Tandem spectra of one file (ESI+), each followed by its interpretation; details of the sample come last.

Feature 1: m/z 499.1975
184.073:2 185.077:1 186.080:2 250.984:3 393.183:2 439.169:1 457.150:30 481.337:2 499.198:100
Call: Neutral losses: C3H6 to 457.150. Tentative composition C22H38NaO7P2+. Another ion of the same compound would help confirm this. Estimated probability 0.69. Observed at 1.7 min.

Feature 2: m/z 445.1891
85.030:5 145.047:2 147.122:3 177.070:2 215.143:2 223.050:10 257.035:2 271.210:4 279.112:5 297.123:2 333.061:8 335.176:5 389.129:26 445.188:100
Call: Neutral losses: C4H8 to 389.129. Observed at 1.7 min.

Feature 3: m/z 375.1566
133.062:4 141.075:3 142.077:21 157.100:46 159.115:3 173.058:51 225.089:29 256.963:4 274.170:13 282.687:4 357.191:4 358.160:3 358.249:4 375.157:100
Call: Main product ions: 173.058 C11H9O2+, 157.100 C12H13+. Likely formula C22H24O4 ([M+Na]+, ion C22H24NaO4+). Estimated probability 0.76. Observed at 1.5 min.

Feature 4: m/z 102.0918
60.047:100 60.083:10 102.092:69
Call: Tentative composition C5H12NO+. Observed at 1.6 min.

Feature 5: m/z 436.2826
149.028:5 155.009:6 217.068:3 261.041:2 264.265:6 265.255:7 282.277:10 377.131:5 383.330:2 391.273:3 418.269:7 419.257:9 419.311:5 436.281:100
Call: Neutral losses: NH3 to 419.257. Tentative composition C21H43NO6P+. Another ion of the same compound would help confirm this. Observed at 1.5 min.

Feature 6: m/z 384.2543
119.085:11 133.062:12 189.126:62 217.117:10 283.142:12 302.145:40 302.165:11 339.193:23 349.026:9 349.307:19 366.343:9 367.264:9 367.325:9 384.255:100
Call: Fragments with one fitting formula: 119.085 C9H11+. Observed at 1.5 min.

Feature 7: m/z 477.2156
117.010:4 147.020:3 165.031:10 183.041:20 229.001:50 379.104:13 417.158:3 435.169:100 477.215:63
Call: Neutral losses: C3H6 to 435.169. Peaks explained: 435.169 C19H33O7P2+, 229.001 C5H11O6P2+, 165.031 C5H10O4P+. Tentative composition C22H39O7P2+. Class: Benzene and substituted derivatives. Estimated probability 0.74. Observed at 1.6 min.

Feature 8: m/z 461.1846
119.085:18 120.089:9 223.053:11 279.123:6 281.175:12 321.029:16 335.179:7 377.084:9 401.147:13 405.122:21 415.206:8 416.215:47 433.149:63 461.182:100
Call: Neutral losses: C4H8 to 405.122. Fragments with one fitting formula: 119.085 C9H11+. Observed at 1.7 min.

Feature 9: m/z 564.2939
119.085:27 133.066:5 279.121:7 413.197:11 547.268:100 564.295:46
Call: Neutral losses: NH3 to 547.268. Assigned ions: 547.268 C33H39O7+, 119.085 C9H11+. Tentative composition C33H42NO7+. Estimated probability 0.57. Observed at 1.5 min.

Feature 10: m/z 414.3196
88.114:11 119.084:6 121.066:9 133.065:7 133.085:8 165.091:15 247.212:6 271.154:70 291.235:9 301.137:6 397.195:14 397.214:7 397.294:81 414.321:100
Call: Neutral losses: NH3 to 397.294. Likely formula C23H40O5 ([M+NH4]+, ion C23H44NO5+). This scan alone may not settle the call. Estimated probability 0.89. Observed at 1.6 min.
Possible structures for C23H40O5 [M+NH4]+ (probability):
- CCCCCCC(C)(C)c1ccc(OCCOCCOCCOCCO)cc1 (0.30)
- other (0.70)

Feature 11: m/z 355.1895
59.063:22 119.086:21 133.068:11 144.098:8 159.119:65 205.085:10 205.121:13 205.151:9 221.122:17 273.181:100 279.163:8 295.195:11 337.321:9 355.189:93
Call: Tentative composition C22H27O4+. Another ion of the same compound would help confirm this. Observed at 1.5 min.

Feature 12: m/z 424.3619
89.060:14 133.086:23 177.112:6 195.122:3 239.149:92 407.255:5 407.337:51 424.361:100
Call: Neutral losses: NH3 to 407.337. [M+NH4]+ of C22H46O6; probably Laureth-5, CCCCCCCCCCCCOCCOCCOCCOCCOCCO or a near isomer. Class: Organooxygen compounds. Estimated probability 0.78. Observed at 1.7 min.
Possible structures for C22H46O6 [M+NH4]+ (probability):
- Laureth-5, CCCCCCCCCCCCOCCOCCOCCOCCOCCO (0.78)
- CCCCCCCCCCC(C)OCCOCCOCCOCCOCCO (0.04)
- other (0.18)

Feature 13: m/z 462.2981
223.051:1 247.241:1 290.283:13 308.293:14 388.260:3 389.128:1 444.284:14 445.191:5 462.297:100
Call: Tentative composition C23H45NO6P+. Another ion of the same compound would help confirm this. Estimated probability 0.56. Observed at 1.6 min.

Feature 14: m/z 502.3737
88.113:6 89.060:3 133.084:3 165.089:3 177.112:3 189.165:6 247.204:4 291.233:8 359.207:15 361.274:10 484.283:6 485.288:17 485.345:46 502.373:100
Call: [M+NH4]+ of C27H48O7; a weak lead is CCCCCCCCCc1ccc(OCCOCCOCCOCCOCCOCCO)cc1 or something close to it. Estimated probability 0.52. Observed at 1.5 min.
Possible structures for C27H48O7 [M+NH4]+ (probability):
- CCCCCCCCCc1ccc(OCCOCCOCCOCCOCCOCCO)cc1 (0.37)
- CCCCCCC(C)(C)c1ccc(OCCOCCOCCOCCOCCOCCO)cc1 (0.05)
- CCC(C)CCC(CC)c1ccc(OCCOCCOCCOCCOCCOCCO)cc1 (0.04)
- CCCCCC(C)(CC)c1ccc(OCCOCCOCCOCCOCCOCCO)cc1 (0.03)
- other (0.51)

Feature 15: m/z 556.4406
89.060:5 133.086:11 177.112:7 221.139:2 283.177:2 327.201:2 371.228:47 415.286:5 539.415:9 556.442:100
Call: Neutral losses: NH3 to 539.415. Fragment formulas: 539.415 C28H59O9+, 371.228 C16H35O9+, 177.112 C8H17O4+, 133.086 C6H13O3+. [M+NH4]+ of C28H58O9; probably Octaethylene glycol monododecyl ether, CCCCCCCCCCCCOCCOCCOCCOCCOCCOCCOCCOCCO or a near isomer. Class: Organooxygen compounds. Estimated probability 0.71. Observed at 1.6 min.
Possible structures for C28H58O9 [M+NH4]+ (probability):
- Octaethylene glycol monododecyl ether, CCCCCCCCCCCCOCCOCCOCCOCCOCCOCCOCCOCCO (0.71)
- other (0.29)

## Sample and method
Organism or sample type: Mus musculus
Study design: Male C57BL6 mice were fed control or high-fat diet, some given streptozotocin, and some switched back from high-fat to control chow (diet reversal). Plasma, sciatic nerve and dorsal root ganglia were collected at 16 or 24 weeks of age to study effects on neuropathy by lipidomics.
Sample: strain: C57BL/6; treatment: high-fat diet; time: 16 weeks of age; material: sciatic nerve
Study: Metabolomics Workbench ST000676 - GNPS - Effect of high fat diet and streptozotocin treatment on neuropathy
